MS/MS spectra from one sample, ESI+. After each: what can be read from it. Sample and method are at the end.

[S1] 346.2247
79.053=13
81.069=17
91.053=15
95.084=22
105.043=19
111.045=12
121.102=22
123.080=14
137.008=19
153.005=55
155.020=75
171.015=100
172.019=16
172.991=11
No annotation. Observed at 2.7 min.

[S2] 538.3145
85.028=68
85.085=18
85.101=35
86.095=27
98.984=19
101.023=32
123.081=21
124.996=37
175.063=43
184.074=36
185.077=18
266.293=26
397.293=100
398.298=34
Ion formula probably C25H49NO9P+. Estimated probability 0.58. Observed at 3.1 min.
Fragment ions: m/z 397.293 C23H41O5+ | m/z 123.081 C8H11O+ | m/z 101.023 C4H5O3+ | m/z 98.984 H4O4P+ | m/z 86.095 C5H12N+ | m/z 85.101 C6H13+ | m/z 85.028 C4H5O2+

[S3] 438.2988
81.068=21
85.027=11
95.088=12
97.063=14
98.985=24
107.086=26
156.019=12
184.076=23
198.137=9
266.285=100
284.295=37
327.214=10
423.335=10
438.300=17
A weak lead: LPE O-16:1, C21H44NO6P, [M+H]+. Estimated probability 0.58. Observed at 3.0 min.
Fragment ions: m/z 438.300 C21H45NO6P+ precursor | m/z 284.295 C18H38NO+ | m/z 266.285 C18H36N+ | m/z 107.086 C8H11+ | m/z 98.985 H4O4P+ | m/z 97.063 C6H9O+ | m/z 85.027 C4H5O2+

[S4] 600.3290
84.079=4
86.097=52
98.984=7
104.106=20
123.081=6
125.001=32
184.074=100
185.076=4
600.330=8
The ion is C30H51NO9P+. Likely class: Glycerophospholipids. Estimated probability 0.94. Observed at 2.6 min.
Fragment ions: m/z 600.330 C30H51NO9P+ precursor | m/z 123.081 C8H11O+ | m/z 104.106 C5H14NO+ | m/z 98.984 H4O4P+ | m/z 86.097 C5H12N+ | m/z 84.079 C5H10N+

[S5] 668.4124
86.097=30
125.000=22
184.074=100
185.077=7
Low-mass fragments fit 86.097 C5H12N+. Ranked ion formulas (unconfirmed): C37H59NNaO8+ (score 0.17, explains 96%). Observed at 3.1 min.

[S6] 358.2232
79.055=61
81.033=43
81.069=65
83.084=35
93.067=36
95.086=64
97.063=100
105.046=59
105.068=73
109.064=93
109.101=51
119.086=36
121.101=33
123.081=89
Low-mass fragments fit 83.084 C6H11+. Observed at 2.6 min.

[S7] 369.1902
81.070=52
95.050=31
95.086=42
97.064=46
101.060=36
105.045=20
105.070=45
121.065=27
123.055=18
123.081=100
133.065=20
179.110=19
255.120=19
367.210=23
Ion formula probably C19H29O7+. A better scan would help confirm this. Estimated probability 0.76. Observed at 2.5 min.
Fragment ions: m/z 255.120 C13H19O5+ | m/z 133.065 C9H9O+ | m/z 123.081 C8H11O+ | m/z 121.065 C8H9O+ | m/z 105.070 C8H9+ | m/z 101.060 C5H9O2+ | m/z 97.064 C6H9O+ | m/z 95.086 C7H11+ | m/z 95.050 C6H7O+ | m/z 81.070 C6H9+

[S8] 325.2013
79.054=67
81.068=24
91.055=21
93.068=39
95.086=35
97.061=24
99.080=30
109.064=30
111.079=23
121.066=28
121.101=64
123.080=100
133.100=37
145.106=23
C18H29O5+; most likely C18H28O5 as [M+H]+. No structure assigned. Estimated probability 0.72. Observed at 2.7 min.
Fragment ions: m/z 133.100 C10H13+ | m/z 123.080 C8H11O+ | m/z 121.101 C9H13+ | m/z 121.066 C8H9O+ | m/z 111.079 C7H11O+ | m/z 109.064 C7H9O+ | m/z 99.080 C6H11O+ | m/z 95.086 C7H11+ | m/z 93.068 C7H9+ | m/z 91.055 C7H7+ | m/z 79.054 C6H7+

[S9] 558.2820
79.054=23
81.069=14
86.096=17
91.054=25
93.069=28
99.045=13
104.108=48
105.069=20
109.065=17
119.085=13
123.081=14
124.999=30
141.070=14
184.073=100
Low-mass fragments fit 104.108 C5H14NO+, 86.096 C5H12N+. Commonly read as 104.108 (choline), though other structures fit. Ranked ion formulas (unconfirmed): C27H45NO9P+ (score 0.23, explains 93%). Observed at 2.6 min.

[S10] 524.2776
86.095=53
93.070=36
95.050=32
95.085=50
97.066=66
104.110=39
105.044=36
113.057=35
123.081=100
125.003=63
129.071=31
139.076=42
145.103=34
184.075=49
Low-mass fragments fit 86.095 C5H12N+. Observed at 2.6 min.

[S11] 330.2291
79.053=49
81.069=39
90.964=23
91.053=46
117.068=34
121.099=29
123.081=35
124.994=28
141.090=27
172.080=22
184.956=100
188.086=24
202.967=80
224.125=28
No confident match or formula. Observed at 2.7 min.

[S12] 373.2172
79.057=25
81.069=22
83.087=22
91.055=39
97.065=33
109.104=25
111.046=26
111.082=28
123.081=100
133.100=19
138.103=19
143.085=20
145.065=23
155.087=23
Ion formula probably C19H33O7+. A better scan would help confirm this. Estimated probability 0.69. Observed at 2.5 min.
Fragment ions: m/z 155.087 C12H11+ | m/z 145.065 C10H9O+ | m/z 143.085 C11H11+ | m/z 133.100 C10H13+ | m/z 123.081 C8H11O+ | m/z 111.082 C7H11O+ | m/z 97.065 C6H9O+ | m/z 91.055 C7H7+ | m/z 83.087 C6H11+ | m/z 81.069 C6H9+

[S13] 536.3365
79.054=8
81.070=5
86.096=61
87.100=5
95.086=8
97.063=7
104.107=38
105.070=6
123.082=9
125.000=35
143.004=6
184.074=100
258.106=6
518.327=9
C26H51NO8P+; most likely C26H50NO8P as [M+H]+. No structure assigned. Likely class: Glycerophospholipids. Estimated probability 0.95. Observed at 2.6 min.
Fragment ions: m/z 518.327 C26H49NO7P+ loss of H2O | m/z 123.082 C8H11O+ | m/z 105.070 C8H9+ | m/z 104.107 C5H14NO+ | m/z 95.086 C7H11+ | m/z 86.096 C5H12N+ | m/z 81.070 C6H9+ | m/z 79.054 C6H7+

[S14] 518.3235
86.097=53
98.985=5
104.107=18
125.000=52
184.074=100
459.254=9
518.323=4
C26H49NO7P+; most likely C26H48NO7P as [M+H]+. No structure assigned. Likely class: Glycerophospholipids. Estimated probability 0.76. Observed at 2.9 min.
Fragment ions: m/z 518.323 C26H49NO7P+ precursor | m/z 459.254 C23H40O7P+ loss of C3H9N | m/z 104.107 C5H14NO+ | m/z 98.985 H4O4P+ | m/z 86.097 C5H12N+

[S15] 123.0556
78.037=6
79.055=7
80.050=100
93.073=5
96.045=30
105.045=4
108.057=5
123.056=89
Likely Nicotinamide, NC(=O)c1cccnc1 (C6H6N2O, [M+H]+). Likely class: Pyridines and derivatives. A better scan would help confirm this. Estimated probability 0.85. Observed at 2.7 min.
Fragment ions: m/z 123.056 C6H7N2O+ precursor | m/z 105.045 C6H5N2+ loss of H2O | m/z 96.045 C5H6NO+ loss of HCN | m/z 80.050 C5H6N+ loss of HNCO
Candidates for C6H6N2O [M+H]+, with the chance of each: 85% Nicotinamide, NC(=O)c1cccnc1 | 15% other

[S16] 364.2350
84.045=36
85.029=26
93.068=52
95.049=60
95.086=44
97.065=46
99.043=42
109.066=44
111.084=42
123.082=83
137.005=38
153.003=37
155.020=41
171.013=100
Ranked ion formulas (unconfirmed): C18H38NO2S2+ (score 0.10, explains 77%). Observed at 2.5 min.

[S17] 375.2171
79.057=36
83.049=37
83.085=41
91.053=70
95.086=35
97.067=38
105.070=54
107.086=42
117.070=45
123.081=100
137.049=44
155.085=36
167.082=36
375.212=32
C22H31O5+; most likely C22H30O5 as [M+H]+. No structure assigned. Estimated probability 0.85. Observed at 2.6 min.
Fragment ions: m/z 155.085 C12H11+ | m/z 123.081 C8H11O+ | m/z 117.070 C9H9+ | m/z 107.086 C8H11+ | m/z 105.070 C8H9+ | m/z 97.067 C6H9O+ | m/z 95.086 C7H11+ | m/z 91.053 C7H7+ | m/z 83.085 C6H11+ | m/z 83.049 C5H7O+
Candidates for C22H30O5 [M+H]+, with the chance of each: 36% methylprednisolone, CC1CC2C(C(O)CC3(C)C2CCC3(O)C(=O)CO)C2(C)C=CC(=O)C=C12 | 17% CC1CC2C3CCC4=CC(=O)CCC4(C)C3C(=O)CC2(C)C1(O)C(=O)CO | 47% other

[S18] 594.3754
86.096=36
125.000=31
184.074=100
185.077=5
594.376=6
Likely the lipid PC 21:1;O (C29H57NO9P, [M]+). Estimated probability 0.84. Observed at 3.1 min.
Fragment ions: m/z 594.376 C29H57NO9P+ precursor | m/z 86.096 C5H12N+

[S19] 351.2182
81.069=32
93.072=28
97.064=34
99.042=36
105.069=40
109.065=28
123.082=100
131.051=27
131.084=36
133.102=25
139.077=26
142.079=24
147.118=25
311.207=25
Low-mass fragments fit 93.072 C7H9+. Observed at 2.8 min.

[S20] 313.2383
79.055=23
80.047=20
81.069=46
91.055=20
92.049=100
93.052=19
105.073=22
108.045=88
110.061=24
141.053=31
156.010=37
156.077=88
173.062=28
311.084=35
Ion formula probably C18H33O4+. Another ion of the same compound would help confirm this. Some main peaks are unassigned, so the spectrum may be mixed. Observed at 2.8 min.

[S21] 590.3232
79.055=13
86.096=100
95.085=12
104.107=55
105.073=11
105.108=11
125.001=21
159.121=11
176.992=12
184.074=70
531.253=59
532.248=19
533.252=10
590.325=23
A weak lead: LPC 22:6, C30H50NO7P, [M+Na]+. A better scan would help confirm this. Estimated probability 0.68. Observed at 2.9 min.
Fragment ions: m/z 590.325 C30H50NNaO7P+ precursor | m/z 532.248 C26H40NNaO7P+ loss of C4H10 | m/z 531.253 C27H41NaO7P+ loss of C3H9N | m/z 176.992 C3H7NaO5P+ | m/z 104.107 C5H14NO+ | m/z 86.096 C5H12N+ | m/z 79.055 C6H7+

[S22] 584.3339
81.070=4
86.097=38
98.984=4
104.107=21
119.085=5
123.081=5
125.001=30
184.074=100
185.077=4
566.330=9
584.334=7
A weak lead: LPC 22:6;O, C30H50NO8P, [M+H]+. Estimated probability 0.56. Observed at 2.7 min.
Fragment ions: m/z 584.334 C30H51NO8P+ precursor | m/z 566.330 C30H49NO7P+ loss of H2O | m/z 123.081 C8H11O+ | m/z 119.085 C9H11+ | m/z 104.107 C5H14NO+ | m/z 98.984 H4O4P+ | m/z 86.097 C5H12N+ | m/z 81.070 C6H9+

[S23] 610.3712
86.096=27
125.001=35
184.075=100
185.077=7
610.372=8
A weak lead: PC 21:1;O2, C29H56NO10P, [M+H]+. Estimated probability 0.96. Observed at 3.0 min.
Fragment ions: m/z 610.372 C29H57NO10P+ precursor | m/z 86.096 C5H12N+

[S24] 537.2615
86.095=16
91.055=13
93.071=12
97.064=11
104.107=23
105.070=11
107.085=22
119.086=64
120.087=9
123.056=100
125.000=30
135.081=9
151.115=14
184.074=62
Low-mass fragments fit 104.107 C5H14NO+, 93.071 C7H9+, 86.095 C5H12N+. Commonly read as 104.107 (choline), though other structures fit. Observed at 2.8 min.

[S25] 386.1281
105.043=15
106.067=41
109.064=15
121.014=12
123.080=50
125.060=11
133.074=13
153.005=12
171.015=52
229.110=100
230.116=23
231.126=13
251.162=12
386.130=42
The ion is C18H20N5O3S+. A better scan would help confirm this. Estimated probability 0.97. Observed at 2.7 min.
Fragment ions: m/z 386.130 C18H20N5O3S+ precursor | m/z 231.126 C12H15N4O+ | m/z 153.005 C4HN4O3+ | m/z 133.074 C8H9N2+ | m/z 125.060 C7H9O2+ | m/z 123.080 C8H11O+ | m/z 121.014 C4HN4O+ | m/z 109.064 C7H9O+

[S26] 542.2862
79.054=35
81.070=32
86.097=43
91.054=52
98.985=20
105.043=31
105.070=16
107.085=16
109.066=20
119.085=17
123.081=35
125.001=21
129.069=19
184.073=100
Low-mass fragments fit 86.097 C5H12N+. Ranked ion formulas (unconfirmed): C27H45NO8P+ (score 0.13, explains 100%). Observed at 2.7 min.

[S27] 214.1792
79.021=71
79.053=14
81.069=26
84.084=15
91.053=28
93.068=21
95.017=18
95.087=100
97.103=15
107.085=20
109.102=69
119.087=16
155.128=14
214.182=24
Ion formula probably C12H24NO2+. Estimated probability 0.86. Observed at 2.5 min.
Fragment ions: m/z 214.182 C12H24NO2+ precursor | m/z 119.087 C9H11+ loss of C3H13NO2 | m/z 109.102 C8H13+ | m/z 107.085 C8H11+ | m/z 97.103 C7H13+ | m/z 95.087 C7H11+ | m/z 93.068 C7H9+ | m/z 91.053 C7H7+ | m/z 81.069 C6H9+ | m/z 79.053 C6H7+

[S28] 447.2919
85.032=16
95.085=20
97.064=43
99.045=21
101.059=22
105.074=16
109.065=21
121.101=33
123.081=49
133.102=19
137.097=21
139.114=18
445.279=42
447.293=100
Not annotated. Observed at 2.5 min.

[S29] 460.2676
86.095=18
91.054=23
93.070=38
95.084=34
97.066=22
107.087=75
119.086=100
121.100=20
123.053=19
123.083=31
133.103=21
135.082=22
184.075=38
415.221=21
Low-mass fragments fit 107.087 C8H11+, 86.095 C5H12N+. Observed at 2.8 min.

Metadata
Source: Mus musculus
Acquired on: maXis
Study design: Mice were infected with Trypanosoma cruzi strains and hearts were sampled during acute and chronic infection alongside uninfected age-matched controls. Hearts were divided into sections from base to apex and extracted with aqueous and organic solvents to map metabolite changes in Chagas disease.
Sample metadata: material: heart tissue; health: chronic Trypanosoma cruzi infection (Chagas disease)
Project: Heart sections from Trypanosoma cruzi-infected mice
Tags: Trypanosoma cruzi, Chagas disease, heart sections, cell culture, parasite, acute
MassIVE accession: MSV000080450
